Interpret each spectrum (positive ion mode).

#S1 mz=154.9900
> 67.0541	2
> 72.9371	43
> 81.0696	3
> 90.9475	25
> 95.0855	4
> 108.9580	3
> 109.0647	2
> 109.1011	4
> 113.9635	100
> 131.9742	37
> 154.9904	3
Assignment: Reads as inorganic or metal-containing ion. Confidence 0.80. RT = 349 s

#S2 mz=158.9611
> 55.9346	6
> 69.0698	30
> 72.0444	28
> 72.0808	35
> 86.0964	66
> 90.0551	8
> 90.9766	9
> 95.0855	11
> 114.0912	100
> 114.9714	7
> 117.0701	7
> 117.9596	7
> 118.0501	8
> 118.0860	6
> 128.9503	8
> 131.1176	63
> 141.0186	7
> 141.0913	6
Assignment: Likely iron adduct ion: FeC3H5NO3+. This scan alone may not settle the call. Confidence 0.95. RT = 350 s

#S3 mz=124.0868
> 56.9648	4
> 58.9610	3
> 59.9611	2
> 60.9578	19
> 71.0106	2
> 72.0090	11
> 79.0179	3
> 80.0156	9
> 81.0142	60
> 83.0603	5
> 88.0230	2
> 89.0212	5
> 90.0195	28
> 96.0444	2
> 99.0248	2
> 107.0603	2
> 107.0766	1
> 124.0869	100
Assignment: By mass alone: 83.0603 C4H7N2+. Formula: undetermined. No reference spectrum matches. RT = 351 s

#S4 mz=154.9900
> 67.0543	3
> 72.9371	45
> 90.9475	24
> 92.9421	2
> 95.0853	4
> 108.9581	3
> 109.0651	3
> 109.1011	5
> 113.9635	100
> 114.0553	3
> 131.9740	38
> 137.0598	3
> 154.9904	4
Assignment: Reads as inorganic or metal-containing ion. Confidence 0.80. RT = 352 s

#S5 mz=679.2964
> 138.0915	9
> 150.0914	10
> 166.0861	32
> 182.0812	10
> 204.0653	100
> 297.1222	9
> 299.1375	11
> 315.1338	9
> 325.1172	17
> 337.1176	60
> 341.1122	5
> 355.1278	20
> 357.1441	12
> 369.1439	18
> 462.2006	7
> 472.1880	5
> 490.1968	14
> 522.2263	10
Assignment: Ion C35H43N4O10+, likely [M+H]+ of C35H42N4O10; structure open. Confidence 0.86. RT = 353 s.
Structure candidates for C35H42N4O10 [M+H]+, most likely first: Hv-NCC-1, COC(=O)C1C(=O)c2c([nH]c(Cc3[nH]c(C=O)c(C)c3CCO)c2C)C1c1[nH]c(CC2NC(=O)C(C(O)CO)=C2C)c(C)c1CCC(=O)O (48%); none of these (52%)
Fragment ions: 138.0915 C8H12NO+; 150.0914 C9H12NO+; 166.0861 C9H12NO2+; 182.0812 C9H12NO3+; 204.0653 C11H10NO3+; 297.1222 C17H17N2O3+; 315.1338 C17H19N2O4+; 325.1172 C18H17N2O4+; 337.1176 C19H17N2O4+; 341.1122 C18H17N2O5+; 355.1278 C19H19N2O5+; 357.1441 C19H21N2O5+; 369.1439 C20H21N2O5+; 462.2006 C26H28N3O5+; 490.1968 C27H28N3O6+ loss of C8H15NO4; 522.2263 C33H32NO5+ loss of C2H11N3O5

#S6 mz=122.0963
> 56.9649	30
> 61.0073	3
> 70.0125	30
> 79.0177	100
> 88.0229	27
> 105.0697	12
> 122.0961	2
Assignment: Ion formula probably C8H12N+. This spectrum alone may not be enough to confirm it. Much of the strong signal is not assigned to this ion. RT = 353 s

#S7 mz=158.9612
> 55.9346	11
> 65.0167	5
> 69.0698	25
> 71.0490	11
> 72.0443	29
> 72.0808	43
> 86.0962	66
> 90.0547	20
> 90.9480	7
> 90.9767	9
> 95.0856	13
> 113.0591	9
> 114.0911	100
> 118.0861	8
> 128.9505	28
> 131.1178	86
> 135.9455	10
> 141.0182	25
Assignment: Mass differences fit CH2O to 128.9505. Formula: undetermined. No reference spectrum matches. RT = 354 s

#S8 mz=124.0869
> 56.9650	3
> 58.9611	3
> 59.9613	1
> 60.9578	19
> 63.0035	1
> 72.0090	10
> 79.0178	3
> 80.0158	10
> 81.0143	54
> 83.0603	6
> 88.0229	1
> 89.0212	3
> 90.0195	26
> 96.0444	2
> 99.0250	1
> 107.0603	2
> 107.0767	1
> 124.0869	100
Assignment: By mass alone: 83.0603 C4H7N2+. Formula: undetermined. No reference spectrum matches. RT = 354 s

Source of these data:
Species: Nicotiana benthamiana
MS platform: Q Exactive
Study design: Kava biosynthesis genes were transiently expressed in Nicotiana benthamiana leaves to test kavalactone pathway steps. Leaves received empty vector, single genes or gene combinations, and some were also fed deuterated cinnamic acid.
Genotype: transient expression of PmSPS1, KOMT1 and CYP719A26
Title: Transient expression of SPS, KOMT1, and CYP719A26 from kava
